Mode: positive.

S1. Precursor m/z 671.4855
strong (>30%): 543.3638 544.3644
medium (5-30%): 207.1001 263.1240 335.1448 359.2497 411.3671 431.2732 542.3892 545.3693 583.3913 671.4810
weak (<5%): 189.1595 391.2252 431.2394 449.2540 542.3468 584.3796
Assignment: Best ion formula, uncertain: C39H68NaO7+. Another ion of the same compound would help confirm this. Elutes at 535 s.

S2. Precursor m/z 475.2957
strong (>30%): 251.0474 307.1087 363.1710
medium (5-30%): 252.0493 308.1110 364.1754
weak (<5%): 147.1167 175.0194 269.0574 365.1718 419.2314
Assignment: The ion is C28H44O4P+. A better scan would help confirm this. Elutes at 423 s.

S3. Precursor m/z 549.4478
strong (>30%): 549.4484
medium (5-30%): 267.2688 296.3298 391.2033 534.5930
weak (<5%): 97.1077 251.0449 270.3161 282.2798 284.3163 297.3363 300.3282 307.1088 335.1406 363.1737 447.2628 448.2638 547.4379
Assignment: The ion is C32H62NaO5+. Another ion of the same compound would help confirm this. Elutes at 521 s.

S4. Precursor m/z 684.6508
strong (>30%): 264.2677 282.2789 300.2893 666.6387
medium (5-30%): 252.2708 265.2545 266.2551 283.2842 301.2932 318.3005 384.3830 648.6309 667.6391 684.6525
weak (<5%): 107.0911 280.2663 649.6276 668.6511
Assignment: Tentatively the lipid Cer 42:0;O4 (C42H85NO5, [M+H]+). Elutes at 548 s.

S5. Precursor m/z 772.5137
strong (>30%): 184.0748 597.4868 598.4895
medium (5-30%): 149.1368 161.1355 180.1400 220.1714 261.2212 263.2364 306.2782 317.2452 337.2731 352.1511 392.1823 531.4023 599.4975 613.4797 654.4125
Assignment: Peaks explained: 261.2212 C18H29O+, 220.1714 C14H22NO+, 184.0748 C5H15NO4P+, 180.1400 C11H18NO+. Probably PS 35:3, C41H74NO10P, as [M+H]+. Elutes at 471 s.

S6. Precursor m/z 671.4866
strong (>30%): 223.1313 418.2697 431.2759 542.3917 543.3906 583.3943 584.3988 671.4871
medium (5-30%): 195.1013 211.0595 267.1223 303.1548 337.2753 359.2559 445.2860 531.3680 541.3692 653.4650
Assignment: Best ion formula, uncertain: C39H68NaO7+. Another ion of the same compound would help confirm this. Elutes at 533 s.

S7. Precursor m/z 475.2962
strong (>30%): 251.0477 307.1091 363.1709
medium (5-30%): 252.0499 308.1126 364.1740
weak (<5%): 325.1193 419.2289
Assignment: Tentatively bis(2,4-ditert-butylphenyl) hydrogen phosphate, CC(C)(C)c1ccc(OP(=O)(O)Oc2ccc(C(C)(C)C)cc2C(C)(C)C)c(C(C)(C)C)c1 (C28H43O4P, [M+H]+). A better scan would help confirm this. Elutes at 420 s.
Ranked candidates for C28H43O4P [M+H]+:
bis(2,4-ditert-butylphenyl) hydrogen phosphate, CC(C)(C)c1ccc(OP(=O)(O)Oc2ccc(C(C)(C)C)cc2C(C)(C)C)c(C(C)(C)C)c1: 0.63
other: 0.37

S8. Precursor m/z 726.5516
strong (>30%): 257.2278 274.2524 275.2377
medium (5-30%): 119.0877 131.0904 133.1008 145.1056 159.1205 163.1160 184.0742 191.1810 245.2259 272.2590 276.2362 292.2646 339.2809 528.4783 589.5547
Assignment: Probably HexCer 35:3;O3, C41H75NO9, as [M+H]+. Elutes at 480 s.

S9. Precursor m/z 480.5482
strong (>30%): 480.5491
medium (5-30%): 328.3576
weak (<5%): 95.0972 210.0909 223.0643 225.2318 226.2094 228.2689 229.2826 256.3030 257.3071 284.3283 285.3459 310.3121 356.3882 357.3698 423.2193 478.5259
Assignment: Best ion formula, uncertain: C33H70N+. Elutes at 548 s.

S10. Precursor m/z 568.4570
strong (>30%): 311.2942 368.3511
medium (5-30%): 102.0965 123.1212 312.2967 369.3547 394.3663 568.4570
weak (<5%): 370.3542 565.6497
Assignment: Best ion formula, uncertain: C33H62NO6+. A better scan would help confirm this. Elutes at 445 s.

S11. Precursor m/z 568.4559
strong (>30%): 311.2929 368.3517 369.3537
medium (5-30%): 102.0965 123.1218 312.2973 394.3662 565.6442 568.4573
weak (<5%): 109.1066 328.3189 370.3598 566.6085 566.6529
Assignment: Best ion formula, uncertain: C33H62NO6+. A better scan would help confirm this. Elutes at 446 s.

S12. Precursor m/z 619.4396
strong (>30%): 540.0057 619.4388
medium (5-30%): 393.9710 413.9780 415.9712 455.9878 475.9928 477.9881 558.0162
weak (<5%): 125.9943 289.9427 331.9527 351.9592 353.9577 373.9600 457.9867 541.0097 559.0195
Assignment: Best ion formula, uncertain: C31H64NaO10+. Another ion of the same compound would help confirm this. Elutes at 418 s.

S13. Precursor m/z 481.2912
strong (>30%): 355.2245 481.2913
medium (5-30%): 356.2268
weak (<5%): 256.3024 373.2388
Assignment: Likely formula C28H42O5 ([M+Na]+, ion C28H42NaO5+). Likely class: Prenol lipids. Elutes at 439 s.
Ranked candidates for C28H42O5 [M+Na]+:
Chaxine B, CC(C)C(C)C=CC(C)C1CCC2C(=CC(=O)OC3(C)CCC(O)CC3=O)C(=O)CCC21C: 0.30
CC(C)C(C)C=CC(C)C1CCC2C(=CC(=O)OC3CCC(C)(O)C(=O)C3)C(=O)CCC21C: 0.05
other: 0.65

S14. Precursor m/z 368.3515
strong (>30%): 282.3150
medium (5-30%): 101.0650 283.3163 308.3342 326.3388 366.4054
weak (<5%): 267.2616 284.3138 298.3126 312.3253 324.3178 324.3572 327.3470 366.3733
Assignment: Best ion formula, uncertain: C23H46NO2+. A better scan would help confirm this. Elutes at 545 s.

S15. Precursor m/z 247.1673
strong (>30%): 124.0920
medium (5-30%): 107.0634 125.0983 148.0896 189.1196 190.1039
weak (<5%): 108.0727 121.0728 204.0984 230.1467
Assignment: The ion is C12H19N6+. A better scan would help confirm this. Some main peaks are unassigned, so the spectrum may be mixed. Elutes at 515 s.

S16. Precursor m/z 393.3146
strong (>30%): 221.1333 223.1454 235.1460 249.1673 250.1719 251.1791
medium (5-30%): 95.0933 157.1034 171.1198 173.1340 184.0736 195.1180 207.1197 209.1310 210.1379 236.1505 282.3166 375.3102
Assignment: Best ion formula, uncertain: C28H41O+. Another ion of the same compound would help confirm this. Elutes at 479 s.

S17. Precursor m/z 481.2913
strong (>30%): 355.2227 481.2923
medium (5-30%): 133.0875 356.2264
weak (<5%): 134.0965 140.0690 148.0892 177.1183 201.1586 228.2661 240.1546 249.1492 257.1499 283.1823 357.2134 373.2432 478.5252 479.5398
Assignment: Best ion formula, uncertain: C28H42NaO5+. A better scan would help confirm this. Elutes at 440 s.

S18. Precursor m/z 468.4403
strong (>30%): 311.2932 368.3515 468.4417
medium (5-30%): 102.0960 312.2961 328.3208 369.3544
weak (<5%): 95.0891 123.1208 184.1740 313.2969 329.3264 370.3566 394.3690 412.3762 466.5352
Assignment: The ion is C29H58NO3+. A better scan would help confirm this. Elutes at 441 s.

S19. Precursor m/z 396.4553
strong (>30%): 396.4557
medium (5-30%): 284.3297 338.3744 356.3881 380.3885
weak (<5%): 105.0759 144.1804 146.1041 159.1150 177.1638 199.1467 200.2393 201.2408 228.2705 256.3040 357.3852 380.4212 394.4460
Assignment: Fragment formulas: 228.2705 C15H34N+, 200.2393 C13H30N+. Best ion formula, uncertain: C27H58N+. Elutes at 530 s.

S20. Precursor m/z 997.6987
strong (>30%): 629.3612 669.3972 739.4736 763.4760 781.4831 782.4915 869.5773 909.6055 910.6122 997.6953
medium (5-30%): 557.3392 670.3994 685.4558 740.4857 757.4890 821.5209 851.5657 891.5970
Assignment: Best ion formula, uncertain: C61H99NaO7P+. Another ion of the same compound would help confirm this. Elutes at 549 s.

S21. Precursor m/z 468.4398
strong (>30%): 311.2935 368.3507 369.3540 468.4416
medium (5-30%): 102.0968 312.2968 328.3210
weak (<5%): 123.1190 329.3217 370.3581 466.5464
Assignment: The ion is C29H58NO3+. A better scan would help confirm this. Elutes at 438 s.

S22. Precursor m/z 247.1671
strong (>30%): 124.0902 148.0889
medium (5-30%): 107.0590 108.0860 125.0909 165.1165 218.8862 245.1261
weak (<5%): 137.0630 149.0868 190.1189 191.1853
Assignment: The ion is C12H19N6+. A better scan would help confirm this. Some main peaks are unassigned, so the spectrum may be mixed. Elutes at 513 s.

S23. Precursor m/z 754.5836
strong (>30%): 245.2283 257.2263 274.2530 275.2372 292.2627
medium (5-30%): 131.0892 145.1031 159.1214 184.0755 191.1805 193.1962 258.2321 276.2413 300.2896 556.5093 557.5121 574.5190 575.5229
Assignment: Likely formula C43H79NO9 ([M+H]+, ion C43H80NO9+). Elutes at 507 s.

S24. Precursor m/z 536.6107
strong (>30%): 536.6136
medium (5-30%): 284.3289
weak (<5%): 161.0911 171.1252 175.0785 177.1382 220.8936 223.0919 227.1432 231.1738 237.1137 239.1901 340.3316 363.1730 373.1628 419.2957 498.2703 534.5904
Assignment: The ion is C37H78N+. A better scan would help confirm this. Elutes at 430 s.

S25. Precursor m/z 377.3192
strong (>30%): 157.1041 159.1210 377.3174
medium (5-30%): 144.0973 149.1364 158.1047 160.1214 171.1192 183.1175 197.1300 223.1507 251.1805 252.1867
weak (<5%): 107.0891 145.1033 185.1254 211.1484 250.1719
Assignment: The ion is C28H41+. A better scan would help confirm this. Some main peaks are unassigned, so the spectrum may be mixed. Elutes at 488 s.

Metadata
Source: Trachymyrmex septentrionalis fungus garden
Acquired on: maXis
This injection: treatment: PBS control; extract: dichloromethane:methanol 2:1; time: day 4; material: fungus garden
Study: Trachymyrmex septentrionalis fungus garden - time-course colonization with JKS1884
